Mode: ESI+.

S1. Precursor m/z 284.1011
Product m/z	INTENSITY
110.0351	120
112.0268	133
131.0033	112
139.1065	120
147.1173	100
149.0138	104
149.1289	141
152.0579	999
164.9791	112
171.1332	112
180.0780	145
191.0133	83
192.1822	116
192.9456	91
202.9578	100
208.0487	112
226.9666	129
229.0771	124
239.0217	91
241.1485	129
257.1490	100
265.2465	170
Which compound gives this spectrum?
Mass differences fit C5H8O4 to 152.0579. Eluted at 65 s.

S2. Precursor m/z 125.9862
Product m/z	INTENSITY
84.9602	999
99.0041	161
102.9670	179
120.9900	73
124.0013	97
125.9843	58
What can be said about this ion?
Reads as inorganic or metal-containing ion. A better scan would help confirm this. Confidence 0.68. Eluted at 79 s.

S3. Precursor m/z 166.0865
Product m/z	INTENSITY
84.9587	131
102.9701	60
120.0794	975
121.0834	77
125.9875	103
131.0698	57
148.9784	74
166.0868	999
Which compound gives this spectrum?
Best ion formula, uncertain: C9H12NO2+. A better scan would help confirm this. Eluted at 84 s.

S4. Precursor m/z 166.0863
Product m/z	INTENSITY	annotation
103.9766	41
119.0365	63
120.0817	999	C8H10N+ phenylalanine immonium
121.0840	69
125.9867	130
131.0498	80	C9H7O+ (H2O + NH3 lost)
139.0117	59
143.9957	187
148.9686	65
149.0722	61
154.9871	44
162.0036	70
166.0878	821	C9H12NO2+ (precursor)
Annotation?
Likely Phenylalanine, NC(Cc1ccccc1)C(=O)O (C9H11NO2, [M+H]+). A better scan would help confirm this. Confidence 0.78. Eluted at 85 s.
Ranked candidates for C9H11NO2 [M+H]+: Phenylalanine, NC(Cc1ccccc1)C(=O)O, p=0.78 | none of these, p=0.22

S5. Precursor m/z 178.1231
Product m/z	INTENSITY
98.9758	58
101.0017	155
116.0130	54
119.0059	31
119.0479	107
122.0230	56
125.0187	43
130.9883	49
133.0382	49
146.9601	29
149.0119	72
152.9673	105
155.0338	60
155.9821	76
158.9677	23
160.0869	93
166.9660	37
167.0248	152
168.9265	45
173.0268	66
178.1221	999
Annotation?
Ion formula C11H16NO+; adduct and structure open. A better scan would help confirm this. Eluted at 96 s.

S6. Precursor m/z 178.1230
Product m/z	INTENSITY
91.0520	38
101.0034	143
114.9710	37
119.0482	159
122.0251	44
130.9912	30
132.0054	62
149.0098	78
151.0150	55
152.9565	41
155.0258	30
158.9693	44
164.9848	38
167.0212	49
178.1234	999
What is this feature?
Best ion formula, uncertain: C11H16NO+. Eluted at 97 s.

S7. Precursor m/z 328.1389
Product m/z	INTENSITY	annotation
120.0812	170	C8H10N+
124.8294	79
127.0373	52
132.0782	134
143.0597	59
145.0512	86
146.0946	54
155.0980	66
162.0879	54
174.9932	66
182.0959	59	C13H12N+
188.1100	68
223.1121	66
229.0208	68
235.0524	66
264.1228	299	C14H18NO4+ (CH2O2 + H2O lost)
282.9137	116
292.1180	145	C15H18NO5+ (2 H2O lost)
310.1300	999	C15H20NO6+ (H2O lost)
310.9537	63
311.0966	72
311.1294	113
Annotation?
Ion C15H22NO7+, likely [M+H]+ of C15H21NO7; structure open. Confidence 0.84. Eluted at 98 s.

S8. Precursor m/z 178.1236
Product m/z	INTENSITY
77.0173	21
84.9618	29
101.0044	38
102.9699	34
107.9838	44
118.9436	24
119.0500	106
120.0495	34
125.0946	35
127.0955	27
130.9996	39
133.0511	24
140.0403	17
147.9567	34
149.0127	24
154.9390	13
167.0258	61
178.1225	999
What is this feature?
Best ion formula, uncertain: C11H16NO+. A better scan would help confirm this. Eluted at 98 s.

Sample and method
Organism or sample type: Mus musculus
Mass spectrometer: maXis
This injection: health: autism spectrum disorder model
Title: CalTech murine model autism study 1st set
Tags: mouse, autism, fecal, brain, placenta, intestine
